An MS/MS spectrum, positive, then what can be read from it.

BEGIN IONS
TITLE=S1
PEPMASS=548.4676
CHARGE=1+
57.071 10 C4H9+
70.066 11 C4H8N+
88.040 10 C3H6NO2+
88.076 18 C4H10NO+
102.092 10 C5H12NO+
104.108 14 C5H14NO+
184.074 16 C9H12O4+•
203.144 16 C14H19O+
207.999 14
219.175 90 C15H23O+
270.280 65 C17H36NO+
363.290 11
461.265 8
548.469 100 C34H62NO4+ (precursor)
END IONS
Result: Tentative composition C34H62NO4+. Estimated probability 0.58. tR 188 s.

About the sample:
Source: Mus musculus
MS platform: Q Exactive Plus
Preparation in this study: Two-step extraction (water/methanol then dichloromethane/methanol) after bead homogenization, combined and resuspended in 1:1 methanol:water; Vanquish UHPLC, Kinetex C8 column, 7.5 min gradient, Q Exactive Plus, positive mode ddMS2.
Treatment: uninfected control
Extract: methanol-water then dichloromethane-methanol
Latitude and longitude as deposited: 35.19 N, 97.44 W
Health: healthy
Method: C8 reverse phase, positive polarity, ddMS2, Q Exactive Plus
Material: lung tissue
Title: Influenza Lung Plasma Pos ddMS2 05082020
